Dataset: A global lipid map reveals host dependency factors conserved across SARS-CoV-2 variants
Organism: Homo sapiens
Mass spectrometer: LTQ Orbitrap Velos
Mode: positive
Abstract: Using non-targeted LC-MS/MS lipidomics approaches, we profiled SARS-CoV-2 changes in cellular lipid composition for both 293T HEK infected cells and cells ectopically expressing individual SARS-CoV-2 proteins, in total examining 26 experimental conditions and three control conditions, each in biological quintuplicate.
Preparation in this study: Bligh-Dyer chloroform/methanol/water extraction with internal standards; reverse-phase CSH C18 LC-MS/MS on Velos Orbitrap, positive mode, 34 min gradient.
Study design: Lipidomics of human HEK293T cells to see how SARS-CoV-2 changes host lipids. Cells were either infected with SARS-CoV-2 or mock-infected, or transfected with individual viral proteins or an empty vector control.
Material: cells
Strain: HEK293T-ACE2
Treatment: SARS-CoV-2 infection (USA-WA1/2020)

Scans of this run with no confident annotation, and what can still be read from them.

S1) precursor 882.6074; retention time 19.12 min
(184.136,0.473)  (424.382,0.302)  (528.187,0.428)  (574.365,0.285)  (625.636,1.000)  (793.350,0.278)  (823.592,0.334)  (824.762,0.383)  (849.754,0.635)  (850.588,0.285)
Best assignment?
Ion formula probably C45H89NO13P+. Another ion of the same compound would help confirm this.

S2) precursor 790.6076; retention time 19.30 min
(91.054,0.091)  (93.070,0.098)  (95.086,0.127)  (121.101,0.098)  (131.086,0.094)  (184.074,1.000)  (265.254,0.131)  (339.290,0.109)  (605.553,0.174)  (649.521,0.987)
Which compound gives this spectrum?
Fragments with one fitting formula: 131.086 C10H11+, 121.101 C9H13+, 95.086 C7H11+, 93.070 C7H9+, 91.054 C7H7+.

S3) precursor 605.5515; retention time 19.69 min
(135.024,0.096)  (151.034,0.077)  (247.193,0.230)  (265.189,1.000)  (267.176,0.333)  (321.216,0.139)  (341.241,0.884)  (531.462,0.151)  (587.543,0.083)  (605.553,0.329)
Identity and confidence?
Composition C39H73O4+; not identified further. A better scan would help confirm this. Much of the strong signal is not assigned to this ion.

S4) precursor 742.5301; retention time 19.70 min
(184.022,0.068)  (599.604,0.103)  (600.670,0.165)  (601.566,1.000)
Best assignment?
Ion formula probably C41H75NO8P+. The selected precursor is its M+2 isotope peak.

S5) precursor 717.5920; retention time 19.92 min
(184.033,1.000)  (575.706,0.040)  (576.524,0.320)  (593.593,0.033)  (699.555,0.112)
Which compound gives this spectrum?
Ion formula probably C40H82N2O6P+. A better scan would help confirm this.

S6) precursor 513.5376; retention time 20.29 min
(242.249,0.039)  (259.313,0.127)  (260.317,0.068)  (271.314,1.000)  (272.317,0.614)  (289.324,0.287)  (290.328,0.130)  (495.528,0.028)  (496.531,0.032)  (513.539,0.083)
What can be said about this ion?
Reads as inorganic or metal-containing ion. A better scan would help confirm this. Estimated probability 0.78.

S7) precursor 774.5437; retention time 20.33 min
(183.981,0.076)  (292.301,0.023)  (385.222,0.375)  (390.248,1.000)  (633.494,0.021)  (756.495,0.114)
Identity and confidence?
Composition C45H77NO7P+; not identified further. A better scan would help confirm this. Estimated probability 0.97.

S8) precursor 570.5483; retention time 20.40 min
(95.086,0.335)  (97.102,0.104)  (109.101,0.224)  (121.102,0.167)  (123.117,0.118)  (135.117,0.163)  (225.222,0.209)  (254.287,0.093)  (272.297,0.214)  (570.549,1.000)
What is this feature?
Ion formula probably C35H72NO4+. A better scan would help confirm this. Estimated probability 0.71.
Annotated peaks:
95.086: C7H11+
97.102: C7H13+
109.101: C8H13+
121.102: C9H13+
123.117: C9H15+
135.117: C10H15+
225.222: C15H29O+
570.549: precursor

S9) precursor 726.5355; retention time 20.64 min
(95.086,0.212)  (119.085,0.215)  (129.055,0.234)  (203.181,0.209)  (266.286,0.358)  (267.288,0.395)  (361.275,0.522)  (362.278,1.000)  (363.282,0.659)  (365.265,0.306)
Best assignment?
Composition C41H75NO7P+; not identified further. The selected precursor is its M+2 isotope peak. Estimated probability 0.92.

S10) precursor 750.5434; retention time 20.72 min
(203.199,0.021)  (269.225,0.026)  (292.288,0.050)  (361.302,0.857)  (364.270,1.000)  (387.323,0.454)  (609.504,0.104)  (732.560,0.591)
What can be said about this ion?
Composition C43H77NO7P+; not identified further. A better scan would help confirm this.

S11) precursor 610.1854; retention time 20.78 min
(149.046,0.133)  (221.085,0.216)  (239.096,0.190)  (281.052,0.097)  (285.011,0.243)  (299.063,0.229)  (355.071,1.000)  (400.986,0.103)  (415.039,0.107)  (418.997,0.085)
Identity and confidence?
Reads as siloxane background ion. Estimated probability 0.95.

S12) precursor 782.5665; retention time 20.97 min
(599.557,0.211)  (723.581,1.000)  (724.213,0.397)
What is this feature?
Composition C42H82NNaO8P+; not identified further. A better scan would help confirm this.

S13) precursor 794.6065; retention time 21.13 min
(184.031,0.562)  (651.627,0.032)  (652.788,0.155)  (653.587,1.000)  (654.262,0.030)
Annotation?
Ion formula probably C46H85NO7P+. Estimated probability 0.68.
Annotated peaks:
653.587: C44H77O3+ loss of C2H8NO4P

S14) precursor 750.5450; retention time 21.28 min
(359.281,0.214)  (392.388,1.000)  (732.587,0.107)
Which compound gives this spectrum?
Composition C43H77NO7P+; not identified further. A better scan would help confirm this.

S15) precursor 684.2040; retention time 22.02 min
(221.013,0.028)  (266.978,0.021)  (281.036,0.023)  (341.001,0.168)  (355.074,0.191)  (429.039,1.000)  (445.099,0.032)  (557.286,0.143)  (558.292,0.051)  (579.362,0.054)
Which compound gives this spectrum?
Reads as siloxane background ion. A better scan would help confirm this. Estimated probability 0.93.

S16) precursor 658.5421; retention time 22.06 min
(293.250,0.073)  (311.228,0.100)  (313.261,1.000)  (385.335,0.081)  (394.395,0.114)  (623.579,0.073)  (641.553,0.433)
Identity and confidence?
Composition C41H72NO5+; not identified further. A better scan would help confirm this. Estimated probability 0.98.

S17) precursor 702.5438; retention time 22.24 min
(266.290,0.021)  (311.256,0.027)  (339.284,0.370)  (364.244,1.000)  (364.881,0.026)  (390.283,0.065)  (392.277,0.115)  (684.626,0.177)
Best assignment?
Ion formula probably C39H77NO7P+. A better scan would help confirm this.

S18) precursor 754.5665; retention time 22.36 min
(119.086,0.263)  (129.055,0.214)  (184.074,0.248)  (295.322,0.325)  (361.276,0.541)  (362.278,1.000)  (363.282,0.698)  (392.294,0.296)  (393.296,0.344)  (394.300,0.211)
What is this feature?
Fragments with one fitting formula: 129.055 C6H9O3+, 119.086 C9H11+.

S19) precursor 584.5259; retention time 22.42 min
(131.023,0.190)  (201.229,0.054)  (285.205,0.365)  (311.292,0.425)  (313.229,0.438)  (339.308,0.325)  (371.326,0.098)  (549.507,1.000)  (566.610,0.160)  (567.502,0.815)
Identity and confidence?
Ion formula probably C35H70NO5+.

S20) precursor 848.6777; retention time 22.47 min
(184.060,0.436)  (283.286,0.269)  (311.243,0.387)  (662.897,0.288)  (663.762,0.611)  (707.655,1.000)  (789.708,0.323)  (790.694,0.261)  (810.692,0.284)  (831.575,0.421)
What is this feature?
Ion formula probably C54H90NO6+. Much of the strong signal is not assigned to this ion.

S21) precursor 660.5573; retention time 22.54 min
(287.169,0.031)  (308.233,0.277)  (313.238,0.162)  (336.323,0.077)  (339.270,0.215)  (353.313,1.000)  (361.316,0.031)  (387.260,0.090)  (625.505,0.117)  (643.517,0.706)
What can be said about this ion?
Ion formula probably C41H74NO5+.

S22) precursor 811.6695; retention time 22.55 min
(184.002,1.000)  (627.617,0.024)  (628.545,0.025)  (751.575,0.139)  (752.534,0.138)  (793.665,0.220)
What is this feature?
Probably SM 42:3;O2, C47H91N2O6P, as [M+H]+. A better scan would help confirm this. Estimated probability 0.76.
Annotated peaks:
184.002: C3H7NO6P+

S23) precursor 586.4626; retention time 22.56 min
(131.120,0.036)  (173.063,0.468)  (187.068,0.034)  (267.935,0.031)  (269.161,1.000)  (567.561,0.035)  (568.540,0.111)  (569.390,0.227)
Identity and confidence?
Ion formula probably C40H60NO2+. Much of the strong signal is not assigned to this ion.

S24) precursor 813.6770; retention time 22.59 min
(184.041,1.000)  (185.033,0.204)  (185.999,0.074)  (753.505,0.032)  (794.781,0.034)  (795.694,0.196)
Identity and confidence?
Tentatively the lipid SM 42:3;O2 (C47H91N2O6P, [M+H]+). The selected precursor is its M+2 isotope peak. Estimated probability 0.54.

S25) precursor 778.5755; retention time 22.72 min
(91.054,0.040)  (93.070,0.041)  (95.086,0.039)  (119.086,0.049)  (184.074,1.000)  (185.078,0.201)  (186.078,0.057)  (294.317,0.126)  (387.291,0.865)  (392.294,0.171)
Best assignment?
Composition C45H81NO7P+; not identified further. A better scan would help confirm this. Estimated probability 0.91.
Annotated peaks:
93.070: C7H9+
119.086: C9H11+
184.074: C5H15NO4P+
294.317: C20H40N+
387.291: C25H39O3+
392.294: C20H43NO4P+

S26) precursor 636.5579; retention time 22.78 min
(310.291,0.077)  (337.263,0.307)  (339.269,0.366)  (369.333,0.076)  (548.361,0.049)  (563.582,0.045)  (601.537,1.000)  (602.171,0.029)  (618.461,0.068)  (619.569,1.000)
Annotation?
Ion formula probably C39H74NO5+. A better scan would help confirm this.

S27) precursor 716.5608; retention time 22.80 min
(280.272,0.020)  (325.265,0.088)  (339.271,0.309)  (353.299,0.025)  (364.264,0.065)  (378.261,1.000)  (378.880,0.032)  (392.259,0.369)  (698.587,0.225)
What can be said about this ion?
Ion formula probably C40H79NO7P+. A better scan would help confirm this.

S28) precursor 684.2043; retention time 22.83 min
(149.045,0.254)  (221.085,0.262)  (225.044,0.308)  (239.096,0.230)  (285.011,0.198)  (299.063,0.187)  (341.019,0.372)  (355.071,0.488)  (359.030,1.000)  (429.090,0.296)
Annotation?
Reads as siloxane background ion. Estimated probability 0.95.

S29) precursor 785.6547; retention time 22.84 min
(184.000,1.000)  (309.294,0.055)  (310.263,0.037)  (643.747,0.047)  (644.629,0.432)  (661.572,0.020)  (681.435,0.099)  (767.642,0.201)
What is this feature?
Composition C45H90N2O6P+; not identified further.

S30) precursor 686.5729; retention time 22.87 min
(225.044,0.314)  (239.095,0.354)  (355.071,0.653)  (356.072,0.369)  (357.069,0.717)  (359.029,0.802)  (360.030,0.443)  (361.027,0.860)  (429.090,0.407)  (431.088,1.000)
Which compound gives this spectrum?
Composition C43H76NO5+; not identified further.
